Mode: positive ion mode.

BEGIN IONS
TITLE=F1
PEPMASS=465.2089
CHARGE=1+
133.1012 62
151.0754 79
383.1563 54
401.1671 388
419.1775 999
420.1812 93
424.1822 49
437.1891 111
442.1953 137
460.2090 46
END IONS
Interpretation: Formula candidates: C19H33N2O11+, score 0.10. tR 344 s.

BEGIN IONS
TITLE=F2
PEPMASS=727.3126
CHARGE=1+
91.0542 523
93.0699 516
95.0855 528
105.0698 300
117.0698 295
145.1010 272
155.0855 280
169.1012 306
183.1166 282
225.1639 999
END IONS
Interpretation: Formula candidates: C30H51N2O18+, score 0.78; C42H47O11+, score 0.17. Under C30H51N2O18+: peaks explained: 225.1639 C17H21+, 183.1166 C14H15+, 169.1012 C13H13+, 155.0855 C12H11+, 145.1010 C11H13+, 117.0698 C9H9+, 105.0698 C8H9+, 95.0855 C7H11+, 93.0699 C7H9+, 91.0542 C7H7+. tR 345 s.

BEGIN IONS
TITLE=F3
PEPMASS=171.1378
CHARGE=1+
57.0703 398 C4H9+
67.0546 47 C5H7+
72.0446 28
88.9526 148
89.0710 37
106.9631 34
109.1012 52 C8H13+ loss of C2H6O2
127.1116 38 C8H15O+ loss of C2H4O
148.0183 44
171.1379 999 precursor
END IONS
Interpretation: Tentatively 2-hydroxyethyl octanoate, CCCCCCCC(=O)OCCO or a related isomer (C10H20O3, [M+H-H2O]+). (p = 0.51). tR 345 s.
Ranked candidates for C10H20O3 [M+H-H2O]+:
- 2-hydroxyethyl octanoate, CCCCCCCC(=O)OCCO (0.28)
- something else (0.72)

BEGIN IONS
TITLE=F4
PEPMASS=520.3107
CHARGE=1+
81.0701 217 C6H9+
85.0285 588 C4H5O2+
89.0597 387 C4H9O2+
95.0854 217 C7H11+
175.1482 366 C13H19+
199.1330 305 C11H19O3+
252.2685 266 C17H34N+
264.2684 999 C18H34N+
265.2718 319
423.2720 455
END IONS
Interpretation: Ion formula probably C23H47NNaO10+. This ion alone may not settle the call. (p = 0.80). tR 345 s.

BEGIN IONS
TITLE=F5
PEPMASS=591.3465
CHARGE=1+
60.0812 261 C3H10N+
67.0546 185 C5H7+
79.0544 172 C6H7+
85.0285 999 C4H5O2+
91.0542 215 C7H7+
93.0699 189 C7H9+
130.0863 369 C6H12NO2+
144.1020 337 C7H14NO2+
273.1844 180 C18H25O2+
591.3466 477 precursor
END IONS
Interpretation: Ion formula probably C28H51N2O11+. This ion alone may not settle the call. (p = 0.58). tR 346 s.

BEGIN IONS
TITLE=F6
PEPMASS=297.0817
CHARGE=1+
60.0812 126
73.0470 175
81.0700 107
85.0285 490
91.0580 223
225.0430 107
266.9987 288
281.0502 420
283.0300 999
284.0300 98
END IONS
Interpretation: Reads as metal adduct ion. This scan alone may not settle the call. (p = 0.78). tR 347 s.

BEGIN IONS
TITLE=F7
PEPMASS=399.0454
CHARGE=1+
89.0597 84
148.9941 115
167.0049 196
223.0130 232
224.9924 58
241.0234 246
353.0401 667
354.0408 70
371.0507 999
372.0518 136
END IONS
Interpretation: Losses from the precursor: CO to 371.0507, CH2O2 to 353.0401, C6H8O6 to 223.0130. Low-mass fragments fit 89.0597 C4H9O2+. Formula candidates: C10H15N4O11S+, score 0.18. tR 347 s.

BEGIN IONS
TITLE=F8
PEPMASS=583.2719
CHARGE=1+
93.0699 389 C7H9+
119.0855 447 C9H11+
131.0855 517 C10H11+
145.1011 615 C11H13+
159.1169 514 C12H15+
201.1636 643 C15H21+
403.2081 445 C21H32NaO6+
463.2294 502 C23H36NaO8+
523.2504 661 C25H40NaO10+ loss of C2H4O2
583.2711 999 precursor
END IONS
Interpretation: Likely formula C27H44O12 ([M+Na]+, ion C27H44NaO12+). This ion alone may not settle the call. (p = 0.84). tR 348 s.

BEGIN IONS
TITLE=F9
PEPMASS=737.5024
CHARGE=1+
81.0701 87 C6H9+
87.0441 73 C4H7O2+
89.0597 266 C4H9O2+
93.0700 83 C7H9+
105.0703 66 C8H9+
107.0857 66 C8H11+
133.0861 137
227.2005 130 C14H27O2+
371.1630 566
737.5036 999 precursor
END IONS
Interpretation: Ion formula probably C36H74NaO13+. This ion alone may not settle the call. (p = 0.79). tR 348 s.

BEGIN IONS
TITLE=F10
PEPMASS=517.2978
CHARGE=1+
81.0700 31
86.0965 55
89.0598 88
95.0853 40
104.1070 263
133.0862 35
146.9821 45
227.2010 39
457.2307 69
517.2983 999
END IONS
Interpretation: Low-mass fragments fit 104.1070 C5H14NO+, 95.0853 C7H11+, 89.0598 C4H9O2+, 86.0965 C5H12N+, 81.0700 C6H9+. Commonly read as 104.1070 (choline), 89.0598 (polyethylene glycol unit), though other structures fit. tR 349 s.

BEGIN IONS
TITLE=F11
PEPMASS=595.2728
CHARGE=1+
81.0700 174 C6H9+
89.0599 299 C4H9O2+
93.0698 177 C7H9+
131.0855 176 C10H11+
273.1847 170 C18H25O2+
355.1887 365 C20H28NaO4+
415.2092 359 C22H32NaO6+
475.2300 255 C24H36NaO8+
535.2518 345 C26H40NaO10+ loss of C2H4O2
595.2713 999 precursor
END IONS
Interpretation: Ion formula probably C28H44NaO12+. This ion alone may not settle the call. (p = 0.57). tR 349 s.

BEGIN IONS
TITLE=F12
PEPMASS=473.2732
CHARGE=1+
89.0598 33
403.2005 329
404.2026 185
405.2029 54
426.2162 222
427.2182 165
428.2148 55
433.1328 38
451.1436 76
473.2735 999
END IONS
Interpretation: Ion formula probably C22H42NaO9+. This scan alone may not settle the call. tR 349 s.

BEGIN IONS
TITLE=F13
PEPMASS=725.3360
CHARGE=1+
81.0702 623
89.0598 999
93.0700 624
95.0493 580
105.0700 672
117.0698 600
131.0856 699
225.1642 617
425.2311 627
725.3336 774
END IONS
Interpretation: Low-mass fragments fit 131.0856 C10H11+, 117.0698 C9H9+, 105.0700 C8H9+, 95.0493 C6H7O+, 93.0700 C7H9+, 89.0598 C4H9O2+, 81.0702 C6H9+. Commonly read as 89.0598 (polyethylene glycol unit), though other structures fit. Formula candidates: C36H53O15+, score 0.35; C29H58O18P+, score 0.19. tR 351 s.

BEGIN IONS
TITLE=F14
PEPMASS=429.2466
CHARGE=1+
81.0701 313 C6H9+
93.0700 216 C7H9+
95.0856 377 C7H11+
107.0857 272 C8H11+
109.1012 214 C8H13+
119.0857 676 C9H11+
121.1013 210 C9H13+
133.1012 341
175.1483 220 C13H19+
429.2468 999 precursor
END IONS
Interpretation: Likely formula C20H38O8 ([M+Na]+, ion C20H38NaO8+). This scan alone may not settle the call. (p = 0.88). tR 351 s.
Ranked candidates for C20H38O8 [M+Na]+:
- CCCCCCCCCC(=O)OCCOCCOCCOCCOCC(=O)O (0.45)
- something else (0.55)

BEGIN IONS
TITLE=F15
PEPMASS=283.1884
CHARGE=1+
57.0704 84 C4H9+
95.0856 84 C7H11+
109.1012 216 C8H13+
135.0805 129 C9H11O+
139.0754 133 C8H11O2+
149.1326 141 C11H17+
151.1482 137 C11H19+
167.1431 94 C11H19O+
195.1381 999 C12H19O2+ loss of C2H9NaO2
283.1880 728 precursor
END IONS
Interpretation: Likely formula C14H28O4 ([M+Na]+, ion C14H28NaO4+). This scan alone may not settle the call. (p = 0.71). tR 351 s.

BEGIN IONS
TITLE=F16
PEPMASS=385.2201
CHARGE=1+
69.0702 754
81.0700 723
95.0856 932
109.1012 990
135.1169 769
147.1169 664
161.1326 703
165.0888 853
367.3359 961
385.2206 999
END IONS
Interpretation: Low-mass fragments fit 161.1326 C12H17+, 147.1169 C11H15+, 135.1169 C10H15+, 109.1012 C8H13+, 95.0856 C7H11+, 81.0700 C6H9+, 69.0702 C5H9+. tR 352 s.

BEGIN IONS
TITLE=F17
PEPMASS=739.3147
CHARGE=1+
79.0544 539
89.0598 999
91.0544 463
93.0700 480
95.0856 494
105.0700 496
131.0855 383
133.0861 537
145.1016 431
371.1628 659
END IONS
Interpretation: Low-mass fragments fit 145.1016 C11H13+, 131.0855 C10H11+, 105.0700 C8H9+, 95.0856 C7H11+, 93.0700 C7H9+, 91.0544 C7H7+, 89.0598 C4H9O2+, 79.0544 C6H7+. Commonly read as 91.0544 (benzyl or tropylium), 89.0598 (polyethylene glycol unit), though other structures fit. Formula candidates: C34H52NaO16+, score 0.37; C36H51O16+, score 0.11. tR 352 s.

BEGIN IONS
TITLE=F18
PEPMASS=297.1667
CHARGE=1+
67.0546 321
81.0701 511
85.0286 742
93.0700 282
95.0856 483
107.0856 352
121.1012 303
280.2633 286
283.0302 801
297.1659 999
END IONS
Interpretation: Reads as inorganic or metal-containing ion. This scan alone may not settle the call. (p = 0.78). tR 354 s.

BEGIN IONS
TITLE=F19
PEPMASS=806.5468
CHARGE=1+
71.0858 17
81.0700 12
87.0441 33
89.0598 224 C4H9O2+ (piece *CCOCCO)
95.0855 14
133.0860 118
177.1122 25
199.1693 999 C12H23O2+ (piece *CCOC(=O)CCCCCCCCC)
200.1727 48
243.1955 17
END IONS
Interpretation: Likely CCCCCCCCCC(=O)OCCOCCOCCOCCOCCOCCOCCOCCOCCOCCOCCOCCOCCOCCO (C38H76O16, [M+NH4]+). Class: Fatty Acyls. (p = 0.73). tR 356 s.
Ranked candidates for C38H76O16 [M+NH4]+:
- CCCCCCCCCC(=O)OCCOCCOCCOCCOCCOCCOCCOCCOCCOCCOCCOCCOCCOCCO (0.73)
- something else (0.27)

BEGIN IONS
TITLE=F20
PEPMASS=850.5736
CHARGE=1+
71.0858 17
81.0701 14
87.0442 45 C4H7O2+
89.0598 249 C4H9O2+
95.0856 17
133.0860 134
177.1123 29
199.1694 999 C12H23O2+
200.1727 49
243.1953 19
END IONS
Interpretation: Tentatively CCCCCCCCCC(=O)OCCOCCOCCOCCOCCOCCOCCOCCOCCOCCOCCOCCOCCOCCOCCO (C40H80O17, [M+NH4]+). Class: Fatty Acyls. (p = 0.68). tR 357 s.
Ranked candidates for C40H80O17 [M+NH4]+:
- CCCCCCCCCC(=O)OCCOCCOCCOCCOCCOCCOCCOCCOCCOCCOCCOCCOCCOCCOCCO (0.68)
- something else (0.32)

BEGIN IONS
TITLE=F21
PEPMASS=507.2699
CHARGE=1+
57.0704 144 C4H9+
71.0859 139 C5H11+
89.0598 371 C4H9O2+
95.0855 158 C7H11+
133.0860 166
176.9924 380 C3H7NaO5P+
195.0029 693 C3H9NaO6P+
199.1693 999 C12H23O2+
313.2731 370 C19H37O3+
507.2693 433 precursor
END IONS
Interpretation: A weak lead: LPG 16:0, C22H45O9P, [M+Na]+. This scan alone may not settle the call. (p = 0.69). tR 358 s.

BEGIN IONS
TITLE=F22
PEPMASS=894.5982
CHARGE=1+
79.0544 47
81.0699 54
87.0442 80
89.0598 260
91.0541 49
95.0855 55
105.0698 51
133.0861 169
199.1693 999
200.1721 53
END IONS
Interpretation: Low-mass fragments fit 105.0698 C8H9+, 95.0855 C7H11+, 89.0598 C4H9O2+, 87.0442 C4H7O2+, 81.0699 C6H9+. Commonly read as 89.0598 (polyethylene glycol unit), though other structures fit. tR 358 s.

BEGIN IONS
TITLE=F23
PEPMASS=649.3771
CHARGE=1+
57.0704 51 C4H9+
71.0858 73 C5H11+
73.0288 60 C3H5O2+
87.0442 142 C4H7O2+
89.0598 361 C4H9O2+
95.0857 47 C7H11+
133.0859 156
177.1127 56 C8H17O4+
319.1357 52 C12H24NaO8+
649.3771 999 precursor
END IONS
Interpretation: Tentatively CCCCCCCCCC(=O)OCCOCCOCCOCCOCCOCCOCCOCCOCCOCC(=O)O (C30H58O13, [M+Na]+). This scan alone may not settle the call. (p = 0.61). tR 359 s.
Ranked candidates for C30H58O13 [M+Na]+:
- CCCCCCCCCC(=O)OCCOCCOCCOCCOCCOCCOCCOCCOCCOCC(=O)O (0.61)
- something else (0.39)

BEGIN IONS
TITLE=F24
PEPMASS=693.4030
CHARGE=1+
57.0704 73 C4H9+
71.0859 159 C5H11+
73.0287 98 C3H5O2+
73.0651 68 C4H9O+
87.0441 220 C4H7O2+
89.0598 619 C4H9O2+
133.0860 339
177.1127 91 C8H17O4+
349.1825 65 C14H30NaO8+
693.4029 999 precursor
END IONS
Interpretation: Ion formula probably C32H62NaO14+. (p = 0.51). tR 360 s.
Ranked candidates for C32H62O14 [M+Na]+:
- CCCCCCCCCC(=O)OCCOCCOCCOCCOCCOCCOCCOCCOCCOCCOCC(=O)O (0.38)
- something else (0.62)

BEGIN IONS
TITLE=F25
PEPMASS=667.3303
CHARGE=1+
89.0598 999 C4H9O2+
93.0699 409 C7H9+
95.0856 400 C7H11+
119.0857 376 C9H11+
131.0856 391 C10H11+
133.0861 510
145.1014 448 C11H13+
427.2468 390 C24H36NaO5+
607.3096 526 C30H48NaO11+ loss of C2H4O2
667.3298 848 precursor
END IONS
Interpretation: Likely formula C32H52O13 ([M+Na]+, ion C32H52NaO13+). This ion alone may not settle the call. (p = 0.77). tR 360 s.

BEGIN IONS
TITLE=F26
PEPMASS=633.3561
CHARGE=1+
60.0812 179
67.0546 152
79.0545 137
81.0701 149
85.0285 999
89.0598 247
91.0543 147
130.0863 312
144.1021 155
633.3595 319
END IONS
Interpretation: Low-mass fragments fit 144.1021 C7H14NO2+, 130.0863 C6H12NO2+, 91.0543 C7H7+, 89.0598 C4H9O2+, 85.0285 C4H5O2+, 81.0701 C6H9+, 79.0545 C6H7+, 67.0546 C5H7+, 60.0812 C3H10N+. Commonly read as 89.0598 (polyethylene glycol unit), 85.0285 (the acylcarnitine marker), though other structures fit. Formula candidates: C34H53N2O7S+, score 0.34. tR 360 s.

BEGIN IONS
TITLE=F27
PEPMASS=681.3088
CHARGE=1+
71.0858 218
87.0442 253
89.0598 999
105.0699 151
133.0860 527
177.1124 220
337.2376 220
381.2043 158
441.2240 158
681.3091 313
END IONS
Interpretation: Low-mass fragments fit 105.0699 C8H9+, 89.0598 C4H9O2+, 87.0442 C4H7O2+, 71.0858 C5H11+. Commonly read as 89.0598 (polyethylene glycol unit), though other structures fit. Formula candidates: C32H50NaO14+, score 0.16. tR 361 s.

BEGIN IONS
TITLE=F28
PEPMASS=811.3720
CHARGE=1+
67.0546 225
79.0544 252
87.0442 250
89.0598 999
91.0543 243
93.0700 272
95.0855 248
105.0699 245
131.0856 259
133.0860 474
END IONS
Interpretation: Low-mass fragments fit 131.0856 C10H11+, 105.0699 C8H9+, 95.0855 C7H11+, 93.0700 C7H9+, 91.0543 C7H7+, 89.0598 C4H9O2+, 87.0442 C4H7O2+, 79.0544 C6H7+, 67.0546 C5H7+. Commonly read as 91.0543 (benzyl or tropylium), 89.0598 (polyethylene glycol unit), though other structures fit. tR 363 s.

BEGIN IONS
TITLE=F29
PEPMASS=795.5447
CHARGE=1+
71.0858 213 C5H11+
79.0544 132 C6H7+
81.0698 156 C6H9+
87.0442 311 C4H7O2+
89.0598 936 C4H9O2+ (piece *COC(C)CO)
93.0701 204 C7H9+
95.0856 214 C7H11+
133.0860 510
177.1119 159 C8H17O4+
795.5446 999 precursor
END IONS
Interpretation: Likely CC(O)COC(C)COC(C)COC(C)COC(C)COC(C)COC(C)COC(C)COC(C)COC(C)COC(C)COC(C)COC(C)CO (C39H80O14, [M+Na]+). This ion alone may not settle the call. (p = 0.72). tR 363 s.

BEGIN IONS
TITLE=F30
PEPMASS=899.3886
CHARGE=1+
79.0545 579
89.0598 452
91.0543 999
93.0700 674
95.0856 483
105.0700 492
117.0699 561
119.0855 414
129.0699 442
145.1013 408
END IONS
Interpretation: Low-mass fragments fit 145.1013 C11H13+, 129.0699 C10H9+, 119.0855 C9H11+, 117.0699 C9H9+, 105.0700 C8H9+, 95.0856 C7H11+, 93.0700 C7H9+, 91.0543 C7H7+, 89.0598 C4H9O2+, 79.0545 C6H7+. Commonly read as 91.0543 (benzyl or tropylium), 89.0598 (polyethylene glycol unit), though other structures fit. tR 364 s.

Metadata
Organism: Homo sapiens
Acquired on: Q Exactive
Study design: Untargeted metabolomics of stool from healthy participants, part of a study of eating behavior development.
Extract: ethanol-water (9:1)
Material: stool
Clinical group: healthy
Method: C18 RP-UHPLC, Q Exactive, positive mode
Title: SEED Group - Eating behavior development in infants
